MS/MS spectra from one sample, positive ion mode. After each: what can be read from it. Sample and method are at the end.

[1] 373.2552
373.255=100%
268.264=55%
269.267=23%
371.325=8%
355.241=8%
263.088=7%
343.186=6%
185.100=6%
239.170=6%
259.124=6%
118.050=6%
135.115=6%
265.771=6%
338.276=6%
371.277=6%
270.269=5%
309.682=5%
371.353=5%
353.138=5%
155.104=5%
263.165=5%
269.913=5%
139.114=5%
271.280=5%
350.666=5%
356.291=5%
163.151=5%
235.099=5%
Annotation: Best ion formula, uncertain: C18H38NaO6+. This ion alone may not settle the call. RT = 327 s

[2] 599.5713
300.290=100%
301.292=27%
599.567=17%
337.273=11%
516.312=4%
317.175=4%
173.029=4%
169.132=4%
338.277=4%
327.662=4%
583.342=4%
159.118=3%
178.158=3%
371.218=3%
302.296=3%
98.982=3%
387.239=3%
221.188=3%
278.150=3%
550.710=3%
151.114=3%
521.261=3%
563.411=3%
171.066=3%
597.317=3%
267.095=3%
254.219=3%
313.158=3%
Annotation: Possibly a dimer of the ion at 300.290. Tentative formulas, best first: C36H75N2O4+ (35% of fragment height). RT = 342 s

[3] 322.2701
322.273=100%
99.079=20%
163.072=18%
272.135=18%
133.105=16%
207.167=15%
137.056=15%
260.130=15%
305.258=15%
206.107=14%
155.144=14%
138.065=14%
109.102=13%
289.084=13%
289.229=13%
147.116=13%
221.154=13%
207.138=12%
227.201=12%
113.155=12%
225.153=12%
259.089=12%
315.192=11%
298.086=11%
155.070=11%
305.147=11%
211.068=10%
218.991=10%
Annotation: Small ions: 109.102 C8H13+. RT = 343 s

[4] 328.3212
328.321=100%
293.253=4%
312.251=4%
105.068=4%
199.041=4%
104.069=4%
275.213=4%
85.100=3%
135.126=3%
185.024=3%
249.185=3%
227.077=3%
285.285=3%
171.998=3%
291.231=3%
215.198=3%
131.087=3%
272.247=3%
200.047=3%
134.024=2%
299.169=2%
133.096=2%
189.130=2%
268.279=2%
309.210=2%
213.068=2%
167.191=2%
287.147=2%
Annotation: Best ion formula, uncertain: C20H42NO2+. RT = 379 s

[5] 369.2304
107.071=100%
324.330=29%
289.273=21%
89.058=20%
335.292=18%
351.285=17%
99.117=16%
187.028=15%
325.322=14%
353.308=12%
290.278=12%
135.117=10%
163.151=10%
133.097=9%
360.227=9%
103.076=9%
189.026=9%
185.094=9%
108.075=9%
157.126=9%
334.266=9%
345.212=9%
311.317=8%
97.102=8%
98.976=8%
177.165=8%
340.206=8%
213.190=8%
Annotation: Mass differences fit SO3 to 289.273. Small ions: 135.117 C10H15+, 133.097 C5H13N2O2+, 107.071 C4H11O3+, 99.117 C7H15+, 97.102 C7H13+. RT = 390 s

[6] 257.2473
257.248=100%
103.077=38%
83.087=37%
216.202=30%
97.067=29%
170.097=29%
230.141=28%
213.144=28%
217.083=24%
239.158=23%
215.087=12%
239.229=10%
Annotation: C16H33O2+; most likely C16H32O2 as [M+H]+. No structure assigned. RT = 407 s

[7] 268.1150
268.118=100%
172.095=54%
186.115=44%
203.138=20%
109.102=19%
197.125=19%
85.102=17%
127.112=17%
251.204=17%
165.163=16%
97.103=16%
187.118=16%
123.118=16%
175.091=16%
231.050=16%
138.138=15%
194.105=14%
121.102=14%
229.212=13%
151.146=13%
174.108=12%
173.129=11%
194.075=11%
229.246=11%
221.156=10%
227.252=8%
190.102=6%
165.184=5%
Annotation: Small ions: 109.102 C8H13+, 85.102 C6H13+. RT = 441 s

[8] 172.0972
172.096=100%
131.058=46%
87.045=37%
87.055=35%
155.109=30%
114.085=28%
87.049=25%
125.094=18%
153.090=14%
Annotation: Best ion formula, uncertain: C8H14NO3+. RT = 445 s

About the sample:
Sample origin: Homo sapiens
Instrument: maXis
Preparation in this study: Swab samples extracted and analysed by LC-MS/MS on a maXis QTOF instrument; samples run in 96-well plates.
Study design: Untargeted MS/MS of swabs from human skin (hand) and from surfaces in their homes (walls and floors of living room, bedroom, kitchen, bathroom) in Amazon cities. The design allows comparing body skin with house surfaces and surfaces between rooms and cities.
This injection: material: skin of right hand
Study: Amazon skin and environmental samples
Keywords: Amazon, skin, environment
